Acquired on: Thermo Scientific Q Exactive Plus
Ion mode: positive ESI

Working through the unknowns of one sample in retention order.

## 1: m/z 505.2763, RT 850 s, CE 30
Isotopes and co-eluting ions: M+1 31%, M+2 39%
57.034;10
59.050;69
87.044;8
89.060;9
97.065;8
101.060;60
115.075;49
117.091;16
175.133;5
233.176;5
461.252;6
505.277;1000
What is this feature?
Fragments with one fitting formula: 117.091 C6H13O2+, 115.075 C6H11O2+, 101.060 C5H9O2+, 97.065 C6H9O+, 89.060 C4H9O2+, 87.044 C4H7O2+, 59.050 C3H7O+, 57.034 C3H5O+. Candidate ion formulas, none certain: C21H46O11P+, score 0.36; C26H42NaO8+, score 0.35; C23H41N2O10+, score 0.16. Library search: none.

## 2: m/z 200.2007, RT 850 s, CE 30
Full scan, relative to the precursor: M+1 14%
55.055;182 C4H7+
57.070;73 C4H9+
69.070;267 C5H9+
70.066;235 C4H8N+
83.086;181 C6H11+
84.081;245 C5H10N+
97.101;123 C7H13+
115.979;145
128.951;46
130.966;41
131.974;280
133.990;74
148.977;133
149.985;214
159.969;117
173.001;44
177.980;182
200.201;1000 precursor
Identity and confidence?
Best ion formula, uncertain: C12H26NO+. Confidence 0.78.

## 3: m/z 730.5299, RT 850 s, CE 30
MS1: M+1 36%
57.034;168 C3H5O+
57.070;294 C4H9+
59.050;843 C3H7O+
71.086;381 C5H11+
73.029;93 C3H5O2+
73.065;83 C4H9O+
85.101;340 C6H13+
87.044;322 C4H7O2+
89.060;465 C4H9O2+
101.060;1000 C5H9O2+
110.036;131 C6H6O2+•
115.075;78 C6H11O2+
117.091;215 C6H13O2+
133.086;221
177.112;74 C8H17O4+
193.049;91 C10H9O4+
206.057;70
730.531;735 precursor
Annotation?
C36H76NO13+; most likely C36H72O13 as [M+NH4]+. No structure assigned. This scan alone may not settle the call. Confidence 0.73.

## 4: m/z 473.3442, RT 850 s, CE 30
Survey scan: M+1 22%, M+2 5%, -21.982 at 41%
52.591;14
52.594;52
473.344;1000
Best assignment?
The ion is C24H50NaO7+. This ion alone may not settle the call.

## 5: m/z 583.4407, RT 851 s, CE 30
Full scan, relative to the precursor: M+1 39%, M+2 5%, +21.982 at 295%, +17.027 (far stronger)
57.070;621 C4H9+
59.050;343 C3H7O+
71.086;743 C5H11+
73.065;64 C4H9O+
85.101;734 C6H13+
87.044;182 C4H7O2+
89.060;1000 C4H9O2+
99.117;96 C7H15+
103.075;163 C5H11O2+
117.091;112 C6H13O2+
131.070;49 C6H11O3+
133.086;682
141.164;136 C10H21+
177.112;257 C8H17O4+
221.138;83 C10H21O5+
327.202;56 C14H31O8+
367.234;54 C17H35O8+
385.243;100 C17H37O9+
Which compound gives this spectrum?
Likely Polidocanol, CCCCCCCCCCCCOCCOCCOCCOCCOCCOCCOCCOCCOCCO or a close isomer (C30H62O10, [M+H]+). Confidence 0.84.
Possible structures for C30H62O10 [M+H]+ (probability): Polidocanol, CCCCCCCCCCCCOCCOCCOCCOCCOCCOCCOCCOCCOCCO (0.84); something else (0.16)

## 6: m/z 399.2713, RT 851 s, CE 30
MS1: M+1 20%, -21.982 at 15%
89.060;8 C4H9O2+
310.273;8
341.267;10 C18H38NaO4+ loss of C2H2O2
355.244;10 C18H36NaO5+ loss of C2H4O
399.272;1000 precursor
Identity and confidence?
Best ion formula, uncertain: C20H40NaO6+. Confidence 0.68.
Possible structures for C20H40O6 [M+Na]+ (probability): 2-[2-[2-(2-hydroxyethoxy)ethoxy]ethoxy]ethyl dodecanoate, CCCCCCCCCCCC(=O)OCCOCCOCCOCCO (0.27); 2-(hydroxymethyl)-6-tetradecoxyoxane-3,4,5-triol, CCCCCCCCCCCCCCOC1OC(CO)C(O)C(O)C1O (0.10); 2-[2-[2-(2-dodecoxyethoxy)ethoxy]ethoxy]acetic acid, CCCCCCCCCCCCOCCOCCOCCOCC(=O)O (0.09); 2-(decoxymethyl)-1,4,7,10-tetraoxacyclotridecan-12-ol, CCCCCCCCCCOCC1COCCOCCOCC(O)CO1 (0.05); something else (0.49)

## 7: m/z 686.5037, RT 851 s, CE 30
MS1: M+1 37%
57.034;103 C3H5O+
57.070;329 C4H9+
59.050;326 C3H7O+
71.086;375 C5H11+
73.029;34
73.065;56 C4H9O+
85.101;348 C6H13+
87.044;123 C4H7O2+
89.060;278 C4H9O2+
101.060;1000 C5H9O2+
110.036;38
115.075;32
117.091;81 C6H13O2+
133.086;133
141.164;33
145.086;66 C7H13O3+
177.112;42 C8H17O4+
686.504;713 precursor
Identity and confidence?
Best ion formula, uncertain: C34H72NO12+. Confidence 0.50.

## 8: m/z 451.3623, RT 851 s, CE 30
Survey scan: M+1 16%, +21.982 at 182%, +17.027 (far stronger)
57.070;537 C4H9+
59.050;121 C3H7O+
71.086;694 C5H11+
73.065;39
83.086;43 C6H11+
85.101;693 C6H13+
87.044;91 C4H7O2+
89.060;1000
99.117;96 C7H15+
103.075;48 C5H11O2+
131.107;68 C7H15O2+
133.086;156
141.164;159 C10H21+
177.112;224
235.154;82 C11H23O5+
253.164;79 C11H25O6+
311.207;53 C14H31O7+
451.368;49 precursor
What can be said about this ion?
Tentatively Hexaethylene glycol monododecyl ether, CCCCCCCCCCCCOCCOCCOCCOCCOCCOCCO or a related isomer (C24H50O7, [M+H]+). Likely class: Organooxygen compounds. Confidence 0.53.
Possible structures for C24H50O7 [M+H]+ (probability): Hexaethylene glycol monododecyl ether, CCCCCCCCCCCCOCCOCCOCCOCCOCCOCCO (0.53); something else (0.47)

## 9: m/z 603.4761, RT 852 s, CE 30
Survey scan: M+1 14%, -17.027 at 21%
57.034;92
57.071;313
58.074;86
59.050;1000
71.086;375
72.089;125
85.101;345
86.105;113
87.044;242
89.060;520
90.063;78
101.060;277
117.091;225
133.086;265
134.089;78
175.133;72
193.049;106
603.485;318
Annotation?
Fragments with one fitting formula: 117.091 C6H13O2+, 101.060 C5H9O2+, 89.060 C4H9O2+, 87.044 C4H7O2+, 85.101 C6H13+, 71.086 C5H11+, 59.050 C3H7O+, 57.071 C4H9+, 57.034 C3H5O+. Possible markers: 89.060 (polyethylene glycol unit). Formula: undetermined. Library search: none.

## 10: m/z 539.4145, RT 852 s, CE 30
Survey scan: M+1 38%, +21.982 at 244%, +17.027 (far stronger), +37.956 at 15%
57.070;645 C4H9+
59.050;254 C3H7O+
71.086;801 C5H11+
73.065;64 C4H9O+
85.101;816 C6H13+
87.044;120 C4H7O2+
89.060;1000 C4H9O2+
99.117;102 C7H15+
103.075;143 C5H11O2+
117.091;52 C6H13O2+
131.070;44 C6H11O3+
133.086;526
141.164;167 C10H21+
147.102;50 C7H15O3+
177.112;333 C8H17O4+
283.175;98 C12H27O7+
323.207;48 C15H31O7+
341.217;139 C15H33O8+
Annotation?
Tentatively Octaethylene glycol monododecyl ether, CCCCCCCCCCCCOCCOCCOCCOCCOCCOCCOCCOCCO or a related isomer (C28H58O9, [M+H]+). Confidence 0.69.
Possible structures for C28H58O9 [M+H]+ (probability): Octaethylene glycol monododecyl ether, CCCCCCCCCCCCOCCOCCOCCOCCOCCOCCOCCOCCO (0.69); something else (0.31)

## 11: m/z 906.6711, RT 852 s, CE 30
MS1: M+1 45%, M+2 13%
73.029;34
87.044;161 C4H7O2+
89.060;136 C4H9O2+ from *COC(C)CO
99.080;112 C6H11O+
101.096;55 C6H13O+
115.075;224 C6H11O2+
117.091;1000 C6H13O2+
118.095;38
133.086;68
149.024;40 C8H5O3+
175.133;584 C9H19O3+
193.049;48 C10H9O4+
233.175;358 C12H25O4+
291.216;106 C15H31O5+
349.259;70 C18H37O6+
407.302;41
889.647;73 C45H93O16+ loss of NH3
906.672;342 precursor
What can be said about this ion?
Likely CC(O)COC(C)COC(C)COC(C)COC(C)COC(C)COC(C)COC(C)COC(C)COC(C)COC(C)COC(C)COC(C)COC(C)COC(C)CO (C45H92O16, [M+NH4]+). Likely class: Organooxygen compounds. Confidence 0.74.
Possible structures for C45H92O16 [M+NH4]+ (probability): CC(O)COC(C)COC(C)COC(C)COC(C)COC(C)COC(C)COC(C)COC(C)COC(C)COC(C)COC(C)COC(C)COC(C)COC(C)CO (0.74); something else (0.26)

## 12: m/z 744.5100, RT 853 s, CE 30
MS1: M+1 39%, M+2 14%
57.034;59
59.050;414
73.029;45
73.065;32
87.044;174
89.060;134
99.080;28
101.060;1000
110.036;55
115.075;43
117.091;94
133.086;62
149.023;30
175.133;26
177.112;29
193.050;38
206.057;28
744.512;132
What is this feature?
Candidate ion formulas, none certain: C36H74NO14+, score 0.68. If right, neutral C36H70O14, [M+NH4]+. If C36H74NO14+: fragments: 117.091 C6H13O2+, 115.075 C6H11O2+, 101.060 C5H9O2+, 89.060 C4H9O2+, 87.044 C4H7O2+, 73.029 C3H5O2+, 59.050 C3H7O+, 57.034 C3H5O+. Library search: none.

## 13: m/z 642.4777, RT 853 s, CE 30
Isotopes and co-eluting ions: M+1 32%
57.034;85 C3H5O+
57.071;335 C4H9+
59.050;167 C3H7O+
71.086;401 C5H11+
73.065;31
85.101;391 C6H13+
87.044;77 C4H7O2+
89.060;197 C4H9O2+
99.117;41 C7H15+
101.060;1000 C5H9O2+
117.091;41 C6H13O2+
133.086;89
141.164;38
145.086;63 C7H13O3+
177.112;30
233.139;34
409.243;30
642.479;676 precursor
Best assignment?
C32H68NO11+; most likely C32H64O11 as [M+NH4]+. No structure assigned. Confidence 0.78.

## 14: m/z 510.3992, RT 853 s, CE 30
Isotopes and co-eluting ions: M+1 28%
57.071;501 C4H9+
71.086;661 C5H11+
73.065;73 C4H9O+
85.101;659 C6H13+
87.044;147 C4H7O2+
89.060;873 C4H9O2+
97.065;93 C6H9O+
99.117;89 C7H15+
101.060;421 C5H9O2+
115.075;342 C6H11O2+
117.091;78 C6H13O2+
133.086;348
141.164;141 C10H21+
177.112;64 C8H17O4+
213.185;115 C13H25O2+
221.138;68 C10H21O5+
273.242;111 C16H33O3+
510.400;1000 precursor
Annotation?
Best ion formula, uncertain: C26H56NO8+. The call may need more than this one scan. Confidence 0.59.

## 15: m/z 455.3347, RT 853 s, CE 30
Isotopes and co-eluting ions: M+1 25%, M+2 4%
57.034;9 C3H5O+
57.070;9 C4H9+
59.050;71 C3H7O+
60.053;7
71.086;12 C5H11+
85.101;9 C6H13+
87.044;8 C4H7O2+
89.060;17
115.037;204 C3H8NaO3+
117.091;11 C6H13O2+
133.086;7
175.133;7
193.050;21
237.076;55
299.114;9
363.288;14 C21H40NaO3+ loss of C3H8O3
438.347;8
455.334;1000 precursor
What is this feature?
C24H48NaO6+; most likely C24H48O6 as [M+Na]+. No structure assigned. Confidence 0.78.

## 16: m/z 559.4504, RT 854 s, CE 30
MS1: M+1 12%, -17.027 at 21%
57.071;654 C4H9+
58.074;131
59.050;1000 C3H7O+
71.086;728 C5H11+
72.089;280
85.101;722 C6H13+
86.105;276
87.044;369 C4H7O2+
89.060;671
90.063;188
101.060;216 C5H9O2+
117.091;175 C6H13O2+
133.086;359
134.090;124
177.112;128
256.264;155
542.425;280
559.449;686 precursor
Which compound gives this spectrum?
Best ion formula, uncertain: C34H64KO3+. This ion alone may not settle the call. Confidence 0.68.

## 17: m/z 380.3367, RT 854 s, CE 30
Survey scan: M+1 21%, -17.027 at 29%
57.071;700 C4H9+
59.050;365 C3H7O+
71.086;965 C5H11+
85.101;1000 C6H13+
87.044;45 C4H7O2+
89.060;924
99.117;138 C7H15+
100.076;45
103.075;63 C5H11O2+
107.070;99 C4H11O3+
117.091;33
141.164;198 C10H21+
147.102;221 C7H15O3+
165.112;110 C7H17O4+
205.144;70 C10H21O4+
223.154;406 C10H23O5+
363.310;704 C20H43O5+ loss of NH3
364.314;41
Identity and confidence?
Tentatively 2-[2-[2-[2-(5-methylundecoxy)ethoxy]ethoxy]ethoxy]ethanol, CCCCCCC(C)CCCCOCCOCCOCCOCCO or a related isomer (C20H42O5, [M+NH4]+). Confidence 0.51.

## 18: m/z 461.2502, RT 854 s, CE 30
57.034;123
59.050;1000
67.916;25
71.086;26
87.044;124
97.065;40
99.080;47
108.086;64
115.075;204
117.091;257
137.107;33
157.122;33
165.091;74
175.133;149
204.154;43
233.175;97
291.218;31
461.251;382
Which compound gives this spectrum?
Fragments with one fitting formula: 117.091 C6H13O2+, 115.075 C6H11O2+, 87.044 C4H7O2+, 59.050 C3H7O+, 57.034 C3H5O+. Candidate ion formulas, none certain: C21H37N2O9+, score 0.24; C24H38NaO7+, score 0.23. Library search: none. The spectrum may be mixed.

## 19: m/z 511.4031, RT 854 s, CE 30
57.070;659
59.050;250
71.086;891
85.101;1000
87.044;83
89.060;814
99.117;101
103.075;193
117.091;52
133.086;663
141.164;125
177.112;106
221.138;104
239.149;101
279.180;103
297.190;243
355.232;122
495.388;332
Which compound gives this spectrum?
Fragments with one fitting formula: 141.164 C10H21+, 117.091 C6H13O2+, 103.075 C5H11O2+, 99.117 C7H15+, 89.060 C4H9O2+, 87.044 C4H7O2+, 85.101 C6H13+, 71.086 C5H11+, 59.050 C3H7O+, 57.070 C4H9+. Possible markers: 89.060 (polyethylene glycol unit). Formula: undetermined. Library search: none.

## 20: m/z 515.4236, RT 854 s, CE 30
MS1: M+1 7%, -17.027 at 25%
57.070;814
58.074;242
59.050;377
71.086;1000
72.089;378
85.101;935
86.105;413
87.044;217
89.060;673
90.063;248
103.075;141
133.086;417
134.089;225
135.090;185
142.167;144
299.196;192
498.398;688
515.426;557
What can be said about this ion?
Precursor loses NH3 to 498.398. Fragments with one fitting formula: 103.075 C5H11O2+, 89.060 C4H9O2+, 87.044 C4H7O2+, 85.101 C6H13+, 71.086 C5H11+, 59.050 C3H7O+, 57.070 C4H9+. Possible markers: 89.060 (polyethylene glycol unit). Formula: undetermined. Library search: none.

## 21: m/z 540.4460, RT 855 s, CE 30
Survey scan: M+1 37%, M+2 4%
57.071;251 C4H9+
59.050;212 C3H7O+
71.086;332 C5H11+
73.029;49 C3H5O2+
85.101;334 C6H13+
88.076;69
89.060;298
99.117;50 C7H15+
103.075;76 C5H11O2+
117.091;68 C6H13O2+
133.086;228
141.164;78 C10H21+
177.112;57
256.264;306 C16H34NO+
297.191;93 C13H29O7+
311.295;261
495.388;138 C26H55O8+ loss of C2H7N
540.447;1000 precursor
Best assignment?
Best ion formula, uncertain: C28H62NO8+. Confidence 0.54.

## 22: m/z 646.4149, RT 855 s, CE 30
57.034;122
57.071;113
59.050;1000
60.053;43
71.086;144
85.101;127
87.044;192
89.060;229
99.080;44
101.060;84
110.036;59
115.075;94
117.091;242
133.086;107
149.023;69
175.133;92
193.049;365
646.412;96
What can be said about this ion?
Fragments with one fitting formula: 117.091 C6H13O2+, 115.075 C6H11O2+, 101.060 C5H9O2+, 89.060 C4H9O2+, 87.044 C4H7O2+, 85.101 C6H13+, 71.086 C5H11+, 59.050 C3H7O+, 57.071 C4H9+, 57.034 C3H5O+. Possible markers: 89.060 (polyethylene glycol unit). Formula: undetermined. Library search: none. The spectrum may be mixed.

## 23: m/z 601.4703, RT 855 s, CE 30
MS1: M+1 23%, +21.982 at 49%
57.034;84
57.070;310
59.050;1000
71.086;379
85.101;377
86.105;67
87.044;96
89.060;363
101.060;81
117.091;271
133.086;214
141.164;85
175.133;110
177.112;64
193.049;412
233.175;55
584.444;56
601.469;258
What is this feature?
Tentatively CCCCCCCCCCOCC(C)OCC(C)OCCOCCOCCOCCOCCOCCOCCO or a related isomer (C30H62O10, [M+NH4]+). The selected precursor is its M+1 isotope peak. Confidence 0.59.

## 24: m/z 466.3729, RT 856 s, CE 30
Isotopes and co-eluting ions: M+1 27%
57.034;74 C3H5O+
57.070;564 C4H9+
59.050;92 C3H7O+
71.086;718 C5H11+
85.101;773 C6H13+
87.044;95 C4H7O2+
89.060;1000
97.065;93 C6H9O+
99.117;103 C7H15+
101.060;668 C5H9O2+
115.075;443 C6H11O2+
133.086;126
141.164;151 C10H21+
145.086;84 C7H13O3+
177.112;151
233.138;75 C11H21O5+
294.315;116
466.375;831 precursor
Identity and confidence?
Best ion formula, uncertain: C24H52NO7+. The call may need more than this one scan. Confidence 0.61.

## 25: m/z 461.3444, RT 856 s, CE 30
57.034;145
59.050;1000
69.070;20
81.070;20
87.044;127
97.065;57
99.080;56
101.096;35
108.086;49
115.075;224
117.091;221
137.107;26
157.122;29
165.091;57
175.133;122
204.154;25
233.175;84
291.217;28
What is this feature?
Fragments with one fitting formula: 117.091 C6H13O2+, 115.075 C6H11O2+, 99.080 C6H11O+, 97.065 C6H9O+, 87.044 C4H7O2+, 59.050 C3H7O+, 57.034 C3H5O+. Candidate ion formulas, none certain: C29H49O2S+, score 0.30. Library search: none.
